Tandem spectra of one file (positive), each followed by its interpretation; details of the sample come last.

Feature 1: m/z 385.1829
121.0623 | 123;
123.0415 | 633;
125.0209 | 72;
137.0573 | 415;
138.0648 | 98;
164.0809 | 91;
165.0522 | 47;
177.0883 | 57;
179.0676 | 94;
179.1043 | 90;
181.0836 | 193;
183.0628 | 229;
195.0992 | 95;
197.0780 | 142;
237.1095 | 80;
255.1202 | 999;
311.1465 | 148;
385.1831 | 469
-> Tentative composition C17H30NaO8+. Retention time: 9.8 min.
Annotated peaks: 385.1831: C17H30NaO8+ precursor; 311.1465: C14H24NaO6+ (loss of C3H6O2); 255.1202: C11H20NaO5+; 237.1095: C11H18NaO4+; 197.0780: C8H14NaO4+; 195.0992: C9H16NaO3+; 183.0628: C7H12NaO4+; 181.0836: C8H14NaO3+; 179.1043: C9H16NaO2+; 179.0676: C8H12NaO3+; 177.0883: C9H14NaO2+; 165.0522: C7H10NaO3+; 137.0573: C6H10NaO2+; 125.0209: C4H6NaO3+; 123.0415: C5H8NaO2+; 121.0623: C6H10NaO+

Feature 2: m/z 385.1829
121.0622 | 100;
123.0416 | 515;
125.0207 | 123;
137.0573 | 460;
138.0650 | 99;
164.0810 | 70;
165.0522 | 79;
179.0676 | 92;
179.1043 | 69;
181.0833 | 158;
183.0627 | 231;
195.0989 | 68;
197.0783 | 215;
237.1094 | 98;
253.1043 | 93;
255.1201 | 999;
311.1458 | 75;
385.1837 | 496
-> Tentative composition C17H30NaO8+. Retention time: 10.5 min.
Annotated peaks: 385.1837: C17H30NaO8+ precursor; 311.1458: C14H24NaO6+ (loss of C3H6O2); 255.1201: C11H20NaO5+; 253.1043: C11H18NaO5+; 237.1094: C11H18NaO4+; 197.0783: C8H14NaO4+; 195.0989: C9H16NaO3+; 183.0627: C7H12NaO4+; 181.0833: C8H14NaO3+; 179.1043: C9H16NaO2+; 179.0676: C8H12NaO3+; 165.0522: C7H10NaO3+; 137.0573: C6H10NaO2+; 125.0207: C4H6NaO3+; 123.0416: C5H8NaO2+; 121.0622: C6H10NaO+

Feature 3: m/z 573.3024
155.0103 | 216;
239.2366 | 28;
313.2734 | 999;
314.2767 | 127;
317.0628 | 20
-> Likely the lipid LPI 16:0 (C25H49O12P, [M+H]+). Retention time: 7.3 min.
Annotated peaks: 313.2734: C19H37O3+; 155.0103: C3H8O5P+

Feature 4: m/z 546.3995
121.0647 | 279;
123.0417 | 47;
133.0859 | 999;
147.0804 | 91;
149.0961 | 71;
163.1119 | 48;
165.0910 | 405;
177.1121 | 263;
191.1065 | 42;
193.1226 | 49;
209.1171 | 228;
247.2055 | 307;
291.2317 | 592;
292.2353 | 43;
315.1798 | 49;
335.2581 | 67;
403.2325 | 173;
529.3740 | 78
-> [M+NH4]+ of C29H52O8; a weak lead is CCCCCCCCCc1ccc(OCCOCCOCCOCCOCCOCCOCCO)cc1 or something close to it. Retention time: 7.8 min.
Annotated peaks: 529.3740: C29H53O8+ (loss of NH3); 403.2325: C20H35O8+; 315.1798: C16H27O6+; 291.2317: C19H31O2+; 247.2055: C17H27O+; 209.1171: C12H17O3+; 193.1226: C12H17O2+; 191.1065: C12H15O2+; 165.0910: C10H13O2+; 163.1119: C11H15O+; 149.0961: C10H13O+; 147.0804: C10H11O+; 121.0647: C8H9O+
Ranked candidates for C29H52O8 [M+NH4]+: CCCCCCCCCc1ccc(OCCOCCOCCOCCOCCOCCOCCO)cc1 0.21; CCCCCCC(C)(C)c1ccc(OCCOCCOCCOCCOCCOCCOCCO)cc1 0.17; none of these 0.62

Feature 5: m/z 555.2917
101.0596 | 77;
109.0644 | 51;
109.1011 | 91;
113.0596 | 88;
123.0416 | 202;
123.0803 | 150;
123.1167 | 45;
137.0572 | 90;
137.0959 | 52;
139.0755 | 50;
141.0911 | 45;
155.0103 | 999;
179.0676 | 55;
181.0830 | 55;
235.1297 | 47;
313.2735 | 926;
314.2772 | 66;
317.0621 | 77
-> A weak lead: LPI 16:0, C25H49O12P, [M+H-H2O]+. A better scan would help confirm this. Retention time: 7.4 min.
Annotated peaks: 317.0621: C9H18O10P+; 313.2735: C19H37O3+; 155.0103: C3H8O5P+; 141.0911: C8H13O2+; 139.0755: C8H11O2+; 137.0959: C9H13O+; 123.1167: C9H15+; 123.0803: C8H11O+; 113.0596: C6H9O2+; 109.1011: C8H13+; 109.0644: C7H9O+; 101.0596: C5H9O2+

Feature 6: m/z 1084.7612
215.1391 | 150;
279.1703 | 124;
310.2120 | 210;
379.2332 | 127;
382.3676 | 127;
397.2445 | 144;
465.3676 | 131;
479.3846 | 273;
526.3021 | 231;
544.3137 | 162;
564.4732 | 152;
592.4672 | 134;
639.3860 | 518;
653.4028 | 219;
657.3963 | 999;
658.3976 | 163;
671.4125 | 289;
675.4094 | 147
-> Formula: undetermined. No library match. Retention time: 9.1 min.

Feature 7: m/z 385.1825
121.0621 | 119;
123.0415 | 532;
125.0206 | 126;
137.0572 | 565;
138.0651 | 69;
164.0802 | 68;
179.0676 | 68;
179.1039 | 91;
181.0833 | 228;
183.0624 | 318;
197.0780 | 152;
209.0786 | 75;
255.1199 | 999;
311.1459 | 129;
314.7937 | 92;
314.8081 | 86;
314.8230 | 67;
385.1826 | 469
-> Tentative composition C17H30NaO8+. Retention time: 10.6 min.
Annotated peaks: 385.1826: C17H30NaO8+ precursor; 311.1459: C14H24NaO6+ (loss of C3H6O2); 255.1199: C11H20NaO5+; 209.0786: C9H14NaO4+; 197.0780: C8H14NaO4+; 183.0624: C7H12NaO4+; 181.0833: C8H14NaO3+; 179.1039: C9H16NaO2+; 179.0676: C8H12NaO3+; 137.0572: C6H10NaO2+; 125.0206: C4H6NaO3+; 123.0415: C5H8NaO2+; 121.0621: C6H10NaO+

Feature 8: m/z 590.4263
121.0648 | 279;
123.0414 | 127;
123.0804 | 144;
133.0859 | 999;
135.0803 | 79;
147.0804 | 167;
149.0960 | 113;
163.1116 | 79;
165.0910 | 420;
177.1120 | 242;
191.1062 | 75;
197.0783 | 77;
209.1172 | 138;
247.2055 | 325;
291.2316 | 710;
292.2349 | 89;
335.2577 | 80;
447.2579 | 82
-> [M+NH4]+ of C31H56O9; a weak lead is CCCCCCCCCc1ccc(OCCOCCOCCOCCOCCOCCOCCOCCO)cc1 or something close to it. Retention time: 7.8 min.
Annotated peaks: 447.2579: C22H39O9+; 291.2316: C19H31O2+; 247.2055: C17H27O+; 209.1172: C12H17O3+; 191.1062: C12H15O2+; 165.0910: C10H13O2+; 163.1116: C11H15O+; 149.0960: C10H13O+; 147.0804: C10H11O+; 135.0803: C9H11O+; 123.0804: C8H11O+; 121.0648: C8H9O+
Ranked candidates for C31H56O9 [M+NH4]+: CCCCCCCCCc1ccc(OCCOCCOCCOCCOCCOCCOCCOCCO)cc1 0.32; CCCCCCC(C)(C)c1ccc(OCCOCCOCCOCCOCCOCCOCCOCCO)cc1 0.06; CCC(C)CCC(CC)c1ccc(OCCOCCOCCOCCOCCOCCOCCOCCO)cc1 0.04; CCCCC(CCCC)c1ccc(OCCOCCOCCOCCOCCOCCOCCOCCO)cc1 0.04; CCCCCC(C)(CC)c1ccc(OCCOCCOCCOCCOCCOCCOCCOCCO)cc1 0.03; none of these 0.51

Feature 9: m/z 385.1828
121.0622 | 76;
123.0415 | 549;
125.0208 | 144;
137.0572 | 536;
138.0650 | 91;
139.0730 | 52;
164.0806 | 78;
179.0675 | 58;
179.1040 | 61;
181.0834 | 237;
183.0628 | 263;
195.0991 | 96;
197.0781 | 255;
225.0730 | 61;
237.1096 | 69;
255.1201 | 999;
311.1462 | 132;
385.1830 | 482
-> Tentative composition C17H30NaO8+. Retention time: 10.3 min.
Annotated peaks: 385.1830: C17H30NaO8+ precursor; 311.1462: C14H24NaO6+ (loss of C3H6O2); 255.1201: C11H20NaO5+; 237.1096: C11H18NaO4+; 225.0730: C9H14NaO5+; 197.0781: C8H14NaO4+; 195.0991: C9H16NaO3+; 183.0628: C7H12NaO4+; 181.0834: C8H14NaO3+; 179.1040: C9H16NaO2+; 179.0675: C8H12NaO3+; 139.0730: C6H12NaO2+; 137.0572: C6H10NaO2+; 125.0208: C4H6NaO3+; 123.0415: C5H8NaO2+; 121.0622: C6H10NaO+

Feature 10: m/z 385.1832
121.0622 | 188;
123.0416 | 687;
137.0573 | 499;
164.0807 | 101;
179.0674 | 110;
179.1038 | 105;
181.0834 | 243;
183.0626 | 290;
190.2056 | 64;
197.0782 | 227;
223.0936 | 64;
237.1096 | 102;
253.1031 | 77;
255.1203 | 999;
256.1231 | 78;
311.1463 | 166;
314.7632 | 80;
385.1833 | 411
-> Tentative composition C17H30NaO8+. Retention time: 10.1 min.
Annotated peaks: 385.1833: C17H30NaO8+ precursor; 311.1463: C14H24NaO6+ (loss of C3H6O2); 255.1203: C11H20NaO5+; 237.1096: C11H18NaO4+; 223.0936: C10H16NaO4+; 197.0782: C8H14NaO4+; 183.0626: C7H12NaO4+; 181.0834: C8H14NaO3+; 179.1038: C9H16NaO2+; 179.0674: C8H12NaO3+; 137.0573: C6H10NaO2+; 123.0416: C5H8NaO2+; 121.0622: C6H10NaO+

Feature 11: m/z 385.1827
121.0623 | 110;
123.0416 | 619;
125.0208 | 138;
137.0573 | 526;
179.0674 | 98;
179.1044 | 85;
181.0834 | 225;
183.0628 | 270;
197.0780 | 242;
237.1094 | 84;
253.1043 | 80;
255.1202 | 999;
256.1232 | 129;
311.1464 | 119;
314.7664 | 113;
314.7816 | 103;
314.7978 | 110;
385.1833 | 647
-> Tentative composition C17H30NaO8+. Retention time: 9.9 min.
Annotated peaks: 385.1833: C17H30NaO8+ precursor; 311.1464: C14H24NaO6+ (loss of C3H6O2); 255.1202: C11H20NaO5+; 253.1043: C11H18NaO5+; 237.1094: C11H18NaO4+; 197.0780: C8H14NaO4+; 183.0628: C7H12NaO4+; 181.0834: C8H14NaO3+; 179.1044: C9H16NaO2+; 179.0674: C8H12NaO3+; 137.0573: C6H10NaO2+; 125.0208: C4H6NaO3+; 123.0416: C5H8NaO2+; 121.0623: C6H10NaO+

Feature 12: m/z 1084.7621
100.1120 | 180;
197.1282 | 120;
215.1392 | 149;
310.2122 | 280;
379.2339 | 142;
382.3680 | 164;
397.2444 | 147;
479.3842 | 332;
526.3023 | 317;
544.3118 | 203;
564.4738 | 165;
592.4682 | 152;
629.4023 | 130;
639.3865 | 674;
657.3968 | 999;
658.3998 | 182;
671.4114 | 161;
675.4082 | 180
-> Low-mass fragments fit 100.1120 C6H14N+. Formula: undetermined. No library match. Retention time: 9.0 min.

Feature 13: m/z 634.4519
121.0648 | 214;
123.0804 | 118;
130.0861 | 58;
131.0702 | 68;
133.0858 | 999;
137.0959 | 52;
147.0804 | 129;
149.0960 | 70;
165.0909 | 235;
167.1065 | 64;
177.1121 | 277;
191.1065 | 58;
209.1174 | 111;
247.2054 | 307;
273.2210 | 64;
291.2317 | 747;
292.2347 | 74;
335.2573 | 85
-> [M+NH4]+ of C33H60O10; best candidate, uncertain: Nonoxynol-9, CCCCCCCCCc1ccc(OCCOCCOCCOCCOCCOCCOCCOCCOCCO)cc1. Class: Phenol ethers. Retention time: 7.7 min.
Annotated peaks: 335.2573: C21H35O3+; 291.2317: C19H31O2+; 273.2210: C19H29O+; 247.2054: C17H27O+; 209.1174: C12H17O3+; 191.1065: C12H15O2+; 177.1121: C8H17O4+; 167.1065: C10H15O2+; 165.0909: C10H13O2+; 149.0960: C10H13O+; 147.0804: C10H11O+; 137.0959: C9H13O+; 133.0858: C6H13O3+; 131.0702: C6H11O3+; 123.0804: C8H11O+; 121.0648: C8H9O+
Ranked candidates for C33H60O10 [M+NH4]+: Nonoxynol-9, CCCCCCCCCc1ccc(OCCOCCOCCOCCOCCOCCOCCOCCOCCO)cc1 0.52; CCC(C)CCC(CC)c1ccc(OCCOCCOCCOCCOCCOCCOCCOCCOCCO)cc1 0.07; CCC(C)CC(C)(CC)c1ccc(OCCOCCOCCOCCOCCOCCOCCOCCOCCO)cc1 0.06; CCCCCCC(C)(C)c1ccc(OCCOCCOCCOCCOCCOCCOCCOCCOCCO)cc1 0.05; none of these 0.30

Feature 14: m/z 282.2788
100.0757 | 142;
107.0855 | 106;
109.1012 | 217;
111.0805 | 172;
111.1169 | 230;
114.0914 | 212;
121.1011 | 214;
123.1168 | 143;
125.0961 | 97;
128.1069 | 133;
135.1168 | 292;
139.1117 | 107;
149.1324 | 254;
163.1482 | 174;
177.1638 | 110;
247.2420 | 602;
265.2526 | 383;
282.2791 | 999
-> A weak lead: FA 18:1 amide, C18H35NO, [M+H]+. Retention time: 8.2 min.
Annotated peaks: 282.2791: C18H36NO+ precursor; 265.2526: C18H33O+ (loss of NH3); 247.2420: C18H31+ (loss of H2O + NH3); 149.1324: C11H17+; 139.1117: C9H15O+; 135.1168: C10H15+; 128.1069: C7H14NO+; 125.0961: C8H13O+; 123.1168: C9H15+; 121.1011: C9H13+; 114.0914: C6H12NO+; 111.1169: C8H15+; 111.0805: C7H11O+; 109.1012: C8H13+; 107.0855: C8H11+; 100.0757: C5H10NO+

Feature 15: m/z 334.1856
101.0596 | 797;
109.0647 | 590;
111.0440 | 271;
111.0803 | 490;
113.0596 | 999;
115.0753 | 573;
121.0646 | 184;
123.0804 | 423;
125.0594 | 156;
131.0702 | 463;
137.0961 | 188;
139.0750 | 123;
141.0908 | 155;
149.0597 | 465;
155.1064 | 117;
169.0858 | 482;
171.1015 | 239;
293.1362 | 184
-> Likely formula C15H24O7 ([M+NH4]+, ion C15H28NO7+). A better scan would help confirm this. Retention time: 4.4 min.
Annotated peaks: 171.1015: C9H15O3+; 169.0858: C9H13O3+; 155.1064: C9H15O2+; 149.0597: C9H9O2+; 141.0908: C8H13O2+; 139.0750: C8H11O2+; 137.0961: C9H13O+; 131.0702: C6H11O3+; 125.0594: C7H9O2+; 123.0804: C8H11O+; 121.0646: C8H9O+; 115.0753: C6H11O2+; 113.0596: C6H9O2+; 111.0803: C7H11O+; 111.0440: C6H7O2+; 109.0647: C7H9O+; 101.0596: C5H9O2+

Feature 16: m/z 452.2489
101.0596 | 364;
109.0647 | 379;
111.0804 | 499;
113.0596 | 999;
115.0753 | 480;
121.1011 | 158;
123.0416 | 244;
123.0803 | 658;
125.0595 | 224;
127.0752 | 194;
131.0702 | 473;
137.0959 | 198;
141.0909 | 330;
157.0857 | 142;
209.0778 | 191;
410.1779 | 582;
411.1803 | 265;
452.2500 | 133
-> Tentative composition C20H38NO10+. Retention time: 6.4 min.
Annotated peaks: 452.2500: C20H38NO10+ precursor; 157.0857: C8H13O3+; 141.0909: C8H13O2+; 137.0959: C9H13O+; 131.0702: C6H11O3+; 127.0752: C7H11O2+; 125.0595: C7H9O2+; 123.0803: C8H11O+; 121.1011: C9H13+; 115.0753: C6H11O2+; 113.0596: C6H9O2+; 111.0804: C7H11O+; 109.0647: C7H9O+; 101.0596: C5H9O2+

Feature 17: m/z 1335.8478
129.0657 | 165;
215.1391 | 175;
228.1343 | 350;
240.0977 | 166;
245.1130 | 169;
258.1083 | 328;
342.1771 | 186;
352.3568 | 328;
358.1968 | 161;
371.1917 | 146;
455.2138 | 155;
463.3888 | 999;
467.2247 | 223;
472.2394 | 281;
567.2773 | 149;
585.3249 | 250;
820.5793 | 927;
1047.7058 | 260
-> Likely formula C39H60O8 ([2M+Na]+, ion C78H120NaO16+). Another ion of the same compound would help confirm this. Retention time: 8.1 min.
Annotated peaks: 1047.7058: C61H100NaO12+; 467.2247: C22H36NaO9+; 463.3888: C31H52NaO+; 455.2138: C19H35O12+; 371.1917: C15H31O10+

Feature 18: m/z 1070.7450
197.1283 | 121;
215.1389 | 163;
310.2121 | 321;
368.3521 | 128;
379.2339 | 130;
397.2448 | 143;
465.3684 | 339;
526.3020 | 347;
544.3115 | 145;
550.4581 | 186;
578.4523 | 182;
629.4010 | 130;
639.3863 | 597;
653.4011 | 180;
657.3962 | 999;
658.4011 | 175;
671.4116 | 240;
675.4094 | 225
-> Formula: undetermined. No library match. Retention time: 8.9 min.

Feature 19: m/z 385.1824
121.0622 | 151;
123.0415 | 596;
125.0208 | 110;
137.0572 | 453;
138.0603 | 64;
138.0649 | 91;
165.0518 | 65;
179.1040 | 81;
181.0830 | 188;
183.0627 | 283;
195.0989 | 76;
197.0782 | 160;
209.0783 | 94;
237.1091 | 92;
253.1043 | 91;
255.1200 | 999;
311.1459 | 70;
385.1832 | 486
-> Tentative composition C17H30NaO8+. Retention time: 10.0 min.
Annotated peaks: 385.1832: C17H30NaO8+ precursor; 311.1459: C14H24NaO6+ (loss of C3H6O2); 255.1200: C11H20NaO5+; 253.1043: C11H18NaO5+; 237.1091: C11H18NaO4+; 209.0783: C9H14NaO4+; 197.0782: C8H14NaO4+; 195.0989: C9H16NaO3+; 183.0627: C7H12NaO4+; 181.0830: C8H14NaO3+; 179.1040: C9H16NaO2+; 165.0518: C7H10NaO3+; 137.0572: C6H10NaO2+; 125.0208: C4H6NaO3+; 123.0415: C5H8NaO2+; 121.0622: C6H10NaO+

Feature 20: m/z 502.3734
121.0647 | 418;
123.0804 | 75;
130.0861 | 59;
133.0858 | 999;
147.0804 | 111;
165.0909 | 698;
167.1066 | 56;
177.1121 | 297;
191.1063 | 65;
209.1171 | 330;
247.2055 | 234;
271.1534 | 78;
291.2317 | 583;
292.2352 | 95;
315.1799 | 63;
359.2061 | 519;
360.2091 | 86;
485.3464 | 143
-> [M+NH4]+ of C27H48O7; a weak lead is CCCCCCCCCc1ccc(OCCOCCOCCOCCOCCOCCO)cc1 or something close to it. Retention time: 7.8 min.
Annotated peaks: 485.3464: C27H49O7+ (loss of NH3); 359.2061: C18H31O7+; 315.1799: C16H27O6+; 271.1534: C14H23O5+; 247.2055: C17H27O+; 209.1171: C12H17O3+; 191.1063: C12H15O2+; 167.1066: C10H15O2+; 165.0909: C10H13O2+; 147.0804: C10H11O+; 123.0804: C8H11O+; 121.0647: C8H9O+
Ranked candidates for C27H48O7 [M+NH4]+: CCCCCCCCCc1ccc(OCCOCCOCCOCCOCCOCCO)cc1 0.37; CCCCCCC(C)(C)c1ccc(OCCOCCOCCOCCOCCOCCO)cc1 0.29; CCC(C)CCC(CC)c1ccc(OCCOCCOCCOCCOCCOCCO)cc1 0.04; none of these 0.30

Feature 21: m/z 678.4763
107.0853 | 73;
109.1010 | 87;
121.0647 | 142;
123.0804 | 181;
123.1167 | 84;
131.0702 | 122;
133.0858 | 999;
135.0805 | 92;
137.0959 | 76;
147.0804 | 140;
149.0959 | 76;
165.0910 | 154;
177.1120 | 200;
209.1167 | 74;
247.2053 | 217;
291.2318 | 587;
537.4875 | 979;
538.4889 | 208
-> [M+NH4]+ of C35H64O11; a weak lead is CCCCCCCCCc1ccc(OCCOCCOCCOCCOCCOCCOCCOCCOCCOCCO)cc1 or something close to it. Retention time: 7.7 min.
Annotated peaks: 537.4875: C34H65O4+; 291.2318: C19H31O2+; 247.2053: C17H27O+; 209.1167: C12H17O3+; 177.1120: C8H17O4+; 165.0910: C10H13O2+; 149.0959: C10H13O+; 147.0804: C10H11O+; 137.0959: C9H13O+; 135.0805: C9H11O+; 133.0858: C6H13O3+; 131.0702: C6H11O3+; 123.1167: C9H15+; 123.0804: C8H11O+; 121.0647: C8H9O+; 109.1010: C8H13+; 107.0853: C8H11+
Ranked candidates for C35H64O11 [M+NH4]+: CCCCCCCCCc1ccc(OCCOCCOCCOCCOCCOCCOCCOCCOCCOCCO)cc1 0.20; CCCCCC(C)(CC)c1ccc(OCCOCCOCCOCCOCCOCCOCCOCCOCCOCCO)cc1 0.03; none of these 0.77

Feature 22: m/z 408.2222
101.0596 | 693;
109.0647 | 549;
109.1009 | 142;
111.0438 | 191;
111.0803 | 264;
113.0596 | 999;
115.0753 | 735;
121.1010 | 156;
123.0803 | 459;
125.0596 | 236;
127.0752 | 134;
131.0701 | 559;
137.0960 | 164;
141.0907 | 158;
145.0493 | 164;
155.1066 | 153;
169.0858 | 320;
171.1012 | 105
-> Likely formula C18H30O9 ([M+NH4]+, ion C18H34NO9+). Retention time: 4.6 min.
Annotated peaks: 171.1012: C9H15O3+; 169.0858: C9H13O3+; 155.1066: C9H15O2+; 145.0493: C6H9O4+; 141.0907: C8H13O2+; 137.0960: C9H13O+; 131.0701: C6H11O3+; 127.0752: C7H11O2+; 125.0596: C7H9O2+; 123.0803: C8H11O+; 121.1010: C9H13+; 115.0753: C6H11O2+; 113.0596: C6H9O2+; 111.0803: C7H11O+; 111.0438: C6H7O2+; 109.1009: C8H13+; 109.0647: C7H9O+; 101.0596: C5H9O2+

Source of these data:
Organism: Streptomyces sp.
Mass spectrometer: Q Exactive
Material: culture extract
Method: C18 reversed phase, positive mode DDA, Q Exactive
Time: 14 days
Extract: methanol
Medium: ISP-2 agar
Title: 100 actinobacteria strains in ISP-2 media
